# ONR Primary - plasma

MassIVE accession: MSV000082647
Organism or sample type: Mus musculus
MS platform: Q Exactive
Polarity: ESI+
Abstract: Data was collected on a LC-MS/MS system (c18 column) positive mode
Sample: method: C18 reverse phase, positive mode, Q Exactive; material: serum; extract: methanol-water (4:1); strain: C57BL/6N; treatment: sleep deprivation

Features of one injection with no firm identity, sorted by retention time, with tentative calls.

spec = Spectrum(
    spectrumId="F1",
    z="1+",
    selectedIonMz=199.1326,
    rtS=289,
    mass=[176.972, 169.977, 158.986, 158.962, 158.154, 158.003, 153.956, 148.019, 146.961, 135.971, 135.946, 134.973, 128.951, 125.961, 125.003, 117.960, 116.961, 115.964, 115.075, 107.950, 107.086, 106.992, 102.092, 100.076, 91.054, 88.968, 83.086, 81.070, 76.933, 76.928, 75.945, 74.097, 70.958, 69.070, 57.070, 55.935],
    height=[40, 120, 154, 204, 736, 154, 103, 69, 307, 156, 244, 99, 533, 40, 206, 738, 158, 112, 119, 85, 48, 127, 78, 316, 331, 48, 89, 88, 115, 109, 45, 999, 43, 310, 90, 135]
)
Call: Tentative composition C11H19O3+. This spectrum alone may not be enough to confirm it. Some main peaks are unassigned, so the spectrum may be mixed.

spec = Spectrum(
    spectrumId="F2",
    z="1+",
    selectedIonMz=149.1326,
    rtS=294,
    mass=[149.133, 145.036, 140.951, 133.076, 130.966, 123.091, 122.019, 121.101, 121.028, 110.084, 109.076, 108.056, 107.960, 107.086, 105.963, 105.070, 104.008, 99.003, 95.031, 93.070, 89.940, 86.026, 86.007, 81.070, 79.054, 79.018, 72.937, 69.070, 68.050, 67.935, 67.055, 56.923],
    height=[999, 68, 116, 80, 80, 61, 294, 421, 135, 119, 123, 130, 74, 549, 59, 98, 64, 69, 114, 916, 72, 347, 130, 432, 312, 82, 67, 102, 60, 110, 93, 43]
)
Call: The ion is C11H17+. This scan alone may not settle the call.
Fragment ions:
- 149.133: C11H17+ precursor
- 121.101: C9H13+ (loss of C2H4)
- 107.086: C8H11+ (loss of C3H6)
- 105.070: C8H9+ (loss of C3H8)
- 93.070: C7H9+ (loss of C4H8)
- 81.070: C6H9+ (loss of C5H8)
- 79.054: C6H7+ (loss of C5H10)
- 69.070: C5H9+ (loss of C6H8)
- 67.055: C5H7+ (loss of C6H10)

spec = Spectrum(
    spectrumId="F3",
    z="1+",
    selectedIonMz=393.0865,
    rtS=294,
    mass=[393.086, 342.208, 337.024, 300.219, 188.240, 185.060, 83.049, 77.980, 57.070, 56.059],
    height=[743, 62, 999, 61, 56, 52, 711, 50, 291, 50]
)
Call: Neutral losses: C4H8 to 337.024. Fragments with one fitting formula: 83.049 C5H7O+, 57.070 C4H9+. Candidate ion formulas, none certain: C16H17N4O6S+ (score 0.49, explains 69%). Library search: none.

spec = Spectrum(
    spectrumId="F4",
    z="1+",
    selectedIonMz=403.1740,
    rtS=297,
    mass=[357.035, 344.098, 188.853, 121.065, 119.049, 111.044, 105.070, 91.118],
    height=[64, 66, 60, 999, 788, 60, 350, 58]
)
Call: C22H27O7+; most likely C22H26O7 as [M+H]+. No structure assigned.
Fragment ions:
- 121.065: C8H9O+
- 119.049: C8H7O+
- 111.044: C6H7O2+
- 105.070: C8H9+

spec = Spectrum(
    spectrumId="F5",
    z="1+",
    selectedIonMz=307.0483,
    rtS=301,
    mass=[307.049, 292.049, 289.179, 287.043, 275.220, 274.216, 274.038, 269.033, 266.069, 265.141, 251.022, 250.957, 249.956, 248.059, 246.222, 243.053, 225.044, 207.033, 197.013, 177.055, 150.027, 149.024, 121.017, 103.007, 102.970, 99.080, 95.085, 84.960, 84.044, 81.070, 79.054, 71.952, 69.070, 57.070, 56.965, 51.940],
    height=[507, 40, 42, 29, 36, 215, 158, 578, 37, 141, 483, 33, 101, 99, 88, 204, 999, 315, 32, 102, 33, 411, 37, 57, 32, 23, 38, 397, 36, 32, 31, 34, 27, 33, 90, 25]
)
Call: Reads as metal adduct ion.

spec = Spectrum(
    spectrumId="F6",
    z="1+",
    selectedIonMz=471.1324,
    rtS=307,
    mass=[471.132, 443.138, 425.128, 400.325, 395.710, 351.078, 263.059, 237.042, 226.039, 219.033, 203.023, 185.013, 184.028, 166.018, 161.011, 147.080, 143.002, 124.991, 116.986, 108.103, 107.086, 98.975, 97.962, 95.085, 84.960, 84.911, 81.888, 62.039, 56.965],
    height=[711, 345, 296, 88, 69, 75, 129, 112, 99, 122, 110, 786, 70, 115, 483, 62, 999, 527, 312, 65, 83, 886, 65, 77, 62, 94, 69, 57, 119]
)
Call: Neutral losses: CO to 443.138, CH2O2 to 425.128. Fragments with one fitting formula: 107.086 C8H11+, 95.085 C7H11+. Formula: undetermined. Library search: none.

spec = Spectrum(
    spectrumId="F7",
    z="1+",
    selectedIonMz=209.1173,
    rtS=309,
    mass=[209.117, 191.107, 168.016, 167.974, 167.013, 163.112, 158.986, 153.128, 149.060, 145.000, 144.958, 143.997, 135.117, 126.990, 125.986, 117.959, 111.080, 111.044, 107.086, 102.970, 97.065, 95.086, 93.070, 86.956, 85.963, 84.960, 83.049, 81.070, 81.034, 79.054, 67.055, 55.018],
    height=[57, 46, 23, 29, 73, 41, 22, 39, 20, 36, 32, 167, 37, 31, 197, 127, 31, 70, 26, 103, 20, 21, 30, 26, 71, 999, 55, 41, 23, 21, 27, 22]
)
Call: Tentative composition C12H17O3+. Some main peaks are unassigned, so the spectrum may be mixed.

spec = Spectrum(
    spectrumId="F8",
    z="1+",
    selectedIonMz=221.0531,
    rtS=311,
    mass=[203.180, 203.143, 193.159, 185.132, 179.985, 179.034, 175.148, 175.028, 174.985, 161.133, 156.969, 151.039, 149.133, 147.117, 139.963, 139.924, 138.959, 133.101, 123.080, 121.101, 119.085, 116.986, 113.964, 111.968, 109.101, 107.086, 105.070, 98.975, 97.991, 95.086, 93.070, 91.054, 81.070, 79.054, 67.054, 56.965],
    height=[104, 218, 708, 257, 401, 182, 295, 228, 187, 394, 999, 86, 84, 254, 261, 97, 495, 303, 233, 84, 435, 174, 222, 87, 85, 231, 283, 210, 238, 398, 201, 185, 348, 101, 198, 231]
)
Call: Fragments with one fitting formula: 67.054 C5H7+. Formula: undetermined. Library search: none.
